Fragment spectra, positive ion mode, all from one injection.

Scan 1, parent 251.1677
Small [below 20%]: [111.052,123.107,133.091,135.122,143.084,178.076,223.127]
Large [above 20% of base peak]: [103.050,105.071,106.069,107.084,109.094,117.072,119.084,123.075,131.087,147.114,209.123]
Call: No confident match or formula. RT 2002 s.

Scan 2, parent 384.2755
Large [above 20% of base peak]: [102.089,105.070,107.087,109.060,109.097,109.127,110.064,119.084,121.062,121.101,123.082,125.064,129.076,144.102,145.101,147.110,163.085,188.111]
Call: Best ion formula, uncertain: C21H38NO5+. Much of the strong signal is not assigned to this ion. RT 2006 s.

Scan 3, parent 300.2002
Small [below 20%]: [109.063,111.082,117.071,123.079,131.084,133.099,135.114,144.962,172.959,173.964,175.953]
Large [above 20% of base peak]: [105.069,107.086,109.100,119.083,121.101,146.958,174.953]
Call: Fragments with one fitting formula: 121.101 C9H13+, 107.086 C8H11+. RT 2009 s.

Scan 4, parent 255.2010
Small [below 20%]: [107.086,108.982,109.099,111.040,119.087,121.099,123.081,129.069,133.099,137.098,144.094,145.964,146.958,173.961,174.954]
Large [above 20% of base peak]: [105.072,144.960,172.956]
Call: No annotation. RT 2010 s.

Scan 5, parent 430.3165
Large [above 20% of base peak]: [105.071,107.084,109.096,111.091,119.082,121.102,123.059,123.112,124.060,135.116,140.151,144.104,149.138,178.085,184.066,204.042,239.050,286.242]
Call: Best ion formula, uncertain: C23H44NO6+. Much of the strong signal is not assigned to this ion. RT 2011 s.

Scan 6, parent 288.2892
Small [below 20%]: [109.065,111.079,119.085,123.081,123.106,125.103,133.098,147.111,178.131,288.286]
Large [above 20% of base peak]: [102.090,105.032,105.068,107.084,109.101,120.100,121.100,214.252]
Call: Best ion formula, uncertain: C17H38NO2+. RT 2013 s.

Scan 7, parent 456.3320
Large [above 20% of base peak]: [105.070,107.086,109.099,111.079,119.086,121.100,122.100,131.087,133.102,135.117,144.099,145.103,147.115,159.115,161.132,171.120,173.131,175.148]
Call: Fragments with one fitting formula: 161.132 C12H17+, 135.117 C10H15+, 119.086 C9H11+, 107.086 C8H11+, 105.070 C8H9+. RT 2014 s.

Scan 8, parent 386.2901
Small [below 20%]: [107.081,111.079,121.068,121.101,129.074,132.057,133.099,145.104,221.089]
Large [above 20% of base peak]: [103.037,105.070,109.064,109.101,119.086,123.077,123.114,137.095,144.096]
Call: Composition C21H40NO5+; not identified further. Much of the strong signal is not assigned to this ion. RT 2015 s.

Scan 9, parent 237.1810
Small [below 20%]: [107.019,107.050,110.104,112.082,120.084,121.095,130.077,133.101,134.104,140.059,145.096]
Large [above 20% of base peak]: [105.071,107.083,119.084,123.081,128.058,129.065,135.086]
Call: Not annotated. RT 2016 s.

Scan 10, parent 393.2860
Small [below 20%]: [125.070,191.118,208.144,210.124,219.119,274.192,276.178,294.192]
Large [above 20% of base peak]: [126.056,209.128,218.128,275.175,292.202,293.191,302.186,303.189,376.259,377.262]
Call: Best ion formula, uncertain: C21H37N4O3+. Estimated probability 0.81. RT 2018 s.
Fragment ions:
m/z 376.259 C21H34N3O3+ (loss of NH3)
m/z 292.202 C16H26N3O2+ (loss of C5H11NO)
m/z 275.175 C16H23N2O2+ (loss of C5H14N2O)
m/z 274.192 C16H24N3O+ (loss of C5H13NO2)
m/z 218.128 C12H16N3O+ (loss of C9H21NO2)
m/z 210.124 C10H16N3O2+ (loss of C11H21NO)
m/z 209.128 C11H17N2O2+ (loss of C10H20N2O)
m/z 208.144 C11H18N3O+ (loss of C10H19NO2)
m/z 191.118 C11H15N2O+
m/z 126.056 C6H8NO2+
m/z 125.070 C6H9N2O+

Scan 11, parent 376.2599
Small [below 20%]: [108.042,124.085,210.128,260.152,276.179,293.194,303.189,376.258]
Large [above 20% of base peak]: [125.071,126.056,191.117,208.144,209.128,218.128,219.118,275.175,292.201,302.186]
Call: Tentatively CC(C)(C)C(=O)Nc1cc(NC(=O)C(C)(C)C)cc(NC(=O)C(C)(C)C)c1 (C21H33N3O3, [M+H]+). Estimated probability 0.69. RT 2019 s.
Chance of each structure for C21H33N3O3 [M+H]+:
CC(C)(C)C(=O)Nc1cc(NC(=O)C(C)(C)C)cc(NC(=O)C(C)(C)C)c1 (0.69)
not listed (0.31)
Fragment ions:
m/z 376.258 C21H34N3O3+ (precursor)
m/z 302.186 C17H24N3O2+ (loss of C4H10O)
m/z 292.201 C16H26N3O2+ (loss of C5H8O)
m/z 275.175 C16H23N2O2+ (loss of C5H11NO)
m/z 260.152 C15H20N2O2+•
m/z 209.128 C11H17N2O2+ (loss of C10H17NO)
m/z 208.144 C11H18N3O+ (loss of C10H16O2)
m/z 191.117 C11H15N2O+ (loss of C10H19NO2)
m/z 126.056 C6H8NO2+
m/z 125.071 C6H9N2O+

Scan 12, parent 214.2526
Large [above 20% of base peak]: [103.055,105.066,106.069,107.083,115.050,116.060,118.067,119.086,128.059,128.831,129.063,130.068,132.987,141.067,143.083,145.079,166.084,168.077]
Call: Best ion formula, uncertain: C14H32N+. Much of the strong signal is not assigned to this ion. RT 2023 s.

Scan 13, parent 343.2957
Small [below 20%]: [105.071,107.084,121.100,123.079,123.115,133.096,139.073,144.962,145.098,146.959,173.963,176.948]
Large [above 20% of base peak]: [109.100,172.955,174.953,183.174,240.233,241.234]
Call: Composition C19H39N2O3+; not identified further. RT 2027 s.

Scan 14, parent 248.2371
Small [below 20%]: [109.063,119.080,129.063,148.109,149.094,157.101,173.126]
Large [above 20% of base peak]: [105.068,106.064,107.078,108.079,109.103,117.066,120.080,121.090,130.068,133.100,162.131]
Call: Best ion formula, uncertain: C17H30N+. Much of the strong signal is not assigned to this ion. RT 2028 s.

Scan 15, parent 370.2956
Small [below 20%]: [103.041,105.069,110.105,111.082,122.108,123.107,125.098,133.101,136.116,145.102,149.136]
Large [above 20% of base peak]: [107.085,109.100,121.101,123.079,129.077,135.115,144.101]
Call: Composition C21H40NO4+; not identified further. RT 2031 s.

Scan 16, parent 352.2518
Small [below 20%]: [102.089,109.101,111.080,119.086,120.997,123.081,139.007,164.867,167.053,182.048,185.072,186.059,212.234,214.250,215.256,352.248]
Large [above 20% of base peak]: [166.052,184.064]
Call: Fragments with one fitting formula: 119.086 C9H11+, 109.101 C8H13+. RT 2032 s.

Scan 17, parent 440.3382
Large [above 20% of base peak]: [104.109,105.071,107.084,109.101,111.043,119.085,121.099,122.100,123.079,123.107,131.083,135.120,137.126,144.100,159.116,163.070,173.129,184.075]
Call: Fragments with one fitting formula: 119.085 C9H11+, 109.101 C8H13+. RT 2039 s.

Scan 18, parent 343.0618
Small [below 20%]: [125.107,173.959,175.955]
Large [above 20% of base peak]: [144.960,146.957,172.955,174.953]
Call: Likely inorganic or metal-containing ion. Estimated probability 0.80. RT 2041 s.

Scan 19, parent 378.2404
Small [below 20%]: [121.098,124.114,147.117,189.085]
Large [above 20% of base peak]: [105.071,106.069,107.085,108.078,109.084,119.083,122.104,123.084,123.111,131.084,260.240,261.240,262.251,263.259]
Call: Best ion formula, uncertain: C18H37NO5P+. RT 2042 s.

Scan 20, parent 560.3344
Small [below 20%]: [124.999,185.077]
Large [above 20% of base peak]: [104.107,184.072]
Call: C28H51NO8P+; most likely C28H50NO8P as [M+H]+. No structure assigned. Estimated probability 0.94. RT 2043 s.
Fragment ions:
m/z 184.072 C5H15NO4P+
m/z 124.999 C2H6O4P+
m/z 104.107 C5H14NO+

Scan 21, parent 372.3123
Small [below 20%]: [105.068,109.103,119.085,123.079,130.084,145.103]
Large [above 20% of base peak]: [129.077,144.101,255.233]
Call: Best ion formula, uncertain: C21H42NO4+. Estimated probability 0.59. RT 2045 s.
Fragment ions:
m/z 255.233 C16H31O2+ (loss of C5H11NO2)
m/z 144.101 C7H14NO2+
m/z 119.085 C9H11+

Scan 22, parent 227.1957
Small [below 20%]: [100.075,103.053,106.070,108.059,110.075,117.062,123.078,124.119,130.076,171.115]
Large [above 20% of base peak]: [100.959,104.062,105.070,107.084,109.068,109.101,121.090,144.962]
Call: Unassigned. RT 2047 s.

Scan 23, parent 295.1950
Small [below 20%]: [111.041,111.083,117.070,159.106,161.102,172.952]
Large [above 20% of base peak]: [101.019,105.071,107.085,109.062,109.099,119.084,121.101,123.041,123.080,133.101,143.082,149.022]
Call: Fragments with one fitting formula: 133.101 C10H13+, 121.101 C9H13+, 117.070 C9H9+, 107.085 C8H11+. RT 2048 s.

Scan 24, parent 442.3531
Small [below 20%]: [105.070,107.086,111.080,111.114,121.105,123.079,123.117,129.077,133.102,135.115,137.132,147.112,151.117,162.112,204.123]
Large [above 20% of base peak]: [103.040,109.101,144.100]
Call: Best ion formula, uncertain: C25H48NO5+. RT 2050 s.

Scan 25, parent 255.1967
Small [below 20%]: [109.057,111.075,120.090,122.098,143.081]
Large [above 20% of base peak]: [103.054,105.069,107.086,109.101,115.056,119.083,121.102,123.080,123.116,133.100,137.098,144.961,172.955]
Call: Fragments with one fitting formula: 121.102 C9H13+, 109.101 C8H13+, 107.086 C8H11+. RT 2051 s.

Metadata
Listed for the study as a whole: rat, mouse
MS platform: 6530 QTOF/MS
Preparation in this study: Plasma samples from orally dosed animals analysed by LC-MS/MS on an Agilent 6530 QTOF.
Material: plasma
Data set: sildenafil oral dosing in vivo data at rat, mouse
Tags: sildenafil, in vivo, oral dosing, rat, mouse
MassIVE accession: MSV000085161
